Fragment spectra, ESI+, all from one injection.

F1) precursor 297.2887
97.078, 5 = C5H9N2+
214.046, 5
253.264, 7 = C16H33N2+ (loss of C2H4O)
268.264, 17 = C17H34NO+ (loss of CH3N)
279.271, 6
297.289, 100 = precursor
-> Ion formula probably C18H37N2O+. This scan alone may not settle the call. (p = 0.87). It comes off at 7.1 min.

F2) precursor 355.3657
269.240, 4
282.273, 10
296.293, 100 = C19H38NO+ (loss of C3H9N)
297.296, 22
-> [M]+ of C22H47N2O; a weak lead is 3-(hexadecanoylamino)propyl-trimethylazanium, CCCCCCCCCCCCCCCC(=O)NCCC[N+](C)(C)C or something close to it. (p = 0.50). It comes off at 7.9 min.
Chance of each structure for C22H47N2O [M]+: 3-(hexadecanoylamino)propyl-trimethylazanium, CCCCCCCCCCCCCCCC(=O)NCCC[N+](C)(C)C 50%; none of these 50%

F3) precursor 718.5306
133.085, 100
135.101, 6 = C6H15O3+
155.178, 15 = C11H23+
175.094, 6 = C8H15O4+
177.112, 52
178.113, 8
199.203, 24 = C13H27O+
221.136, 18 = C10H21O5+
243.230, 13 = C15H31O2+
287.257, 11 = C17H35O3+
547.331, 8 = C24H51O13+ (loss of C11H25N)
701.504, 15 = C35H73O13+ (loss of NH3)
702.510, 11
718.528, 17 = precursor
-> [M+NH4]+ of C35H72O13; a weak lead is CCCCCCCCCCCOCCOCCOCCOCCOCCOCCOCCOCCOCCOCCOCCOCCO or something close to it. (p = 0.51). It comes off at 8.2 min.
Chance of each structure for C35H72O13 [M+NH4]+: CCCCCCCCCCCOCCOCCOCCOCCOCCOCCOCCOCCOCCOCCOCCOCCO 43%; none of these 57%

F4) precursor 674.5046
117.093, 12 = C6H13O2+
133.086, 100
134.088, 15
155.179, 19 = C11H23+
177.111, 68
178.114, 12
199.204, 24 = C13H27O+
221.138, 25 = C10H21O5+
243.230, 39 = C15H31O2+
265.165, 15 = C12H25O6+
287.257, 22 = C17H35O3+
657.477, 34 = C33H69O12+ (loss of NH3)
658.481, 14
674.502, 30 = precursor
-> [M+NH4]+ of C33H68O12; a weak lead is CCCCCCCCCCCOCCOCCOCCOCCOCCOCCOCCOCCOCCOCCOCCO or something close to it. Likely class: Organooxygen compounds. (p = 0.53). It comes off at 8.2 min.
Chance of each structure for C33H68O12 [M+NH4]+: CCCCCCCCCCCOCCOCCOCCOCCOCCOCCOCCOCCOCCOCCOCCO 53%; none of these 47%

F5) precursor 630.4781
133.086, 100
134.088, 19
155.178, 21 = C11H23+
177.111, 87
178.115, 14
199.204, 28 = C13H27O+
221.138, 17 = C10H21O5+
243.232, 23 = C15H31O2+
265.163, 13 = C12H25O6+
287.256, 27 = C17H35O3+
459.280, 21 = C20H43O11+ (loss of C11H25N)
613.452, 35 = C31H65O11+ (loss of NH3)
614.449, 14 = C30H64NO11+ (loss of CH4)
630.477, 33 = precursor
-> [M+NH4]+ of C31H64O11; a weak lead is CCCCCCCCCCCOCCOCCOCCOCCOCCOCCOCCOCCOCCOCCO or something close to it. (p = 0.50). It comes off at 8.2 min.
Chance of each structure for C31H64O11 [M+NH4]+: CCCCCCCCCCCOCCOCCOCCOCCOCCOCCOCCOCCOCCOCCO 23%; none of these 77%

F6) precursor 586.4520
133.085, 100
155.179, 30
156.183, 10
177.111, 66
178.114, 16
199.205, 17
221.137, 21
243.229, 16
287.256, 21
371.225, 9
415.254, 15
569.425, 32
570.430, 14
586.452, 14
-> Neutral losses: NH3 to 569.425. By mass alone: 155.179 C11H23+. No formula scored well. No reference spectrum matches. It comes off at 8.2 min.

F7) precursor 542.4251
117.092, 12 = C6H13O2+
133.086, 100
155.179, 23 = C11H23+
177.111, 84
178.116, 10
195.119, 8
199.203, 20 = C13H27O+
221.136, 18 = C10H21O5+
243.231, 20 = C15H31O2+
283.175, 10 = C12H27O7+
371.225, 26 = C16H35O9+ (loss of C11H25N)
372.230, 10
525.396, 24 = C27H57O9+ (loss of NH3)
526.402, 12
-> Ion formula probably C27H60NO9+. Likely class: Organooxygen compounds. (p = 0.62). It comes off at 8.2 min.
Chance of each structure for C27H56O9 [M+NH4]+: CCCCCCCCCCCOCCOCCOCCOCCOCCOCCOCCOCCO 34%; none of these 66%

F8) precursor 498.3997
117.092, 9 = C6H13O2+
133.086, 100
134.087, 21
155.178, 13 = C11H23+
177.112, 84
199.203, 25 = C13H27O+
221.134, 15
239.147, 10 = C10H23O6+
243.230, 22 = C15H31O2+
287.255, 18
327.200, 54 = C14H31O8+ (loss of C11H25N)
328.199, 10 = C13H30NO8+ (loss of C12H26)
481.372, 39 = C25H53O8+ (loss of NH3)
482.375, 18
-> Ion C25H56NO8+, likely [M+NH4]+ of C25H52O8; structure open. (p = 0.83). It comes off at 8.3 min.
Chance of each structure for C25H52O8 [M+NH4]+: CCCCCCCCCCCOCCOCCOCCOCCOCCOCCOCCO 50%; none of these 50%

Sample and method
Organism listed for the study: Homo sapiens
MS platform: maXis
This injection: material: child mattress dust; health: asthma
Data set: Mattress Dust
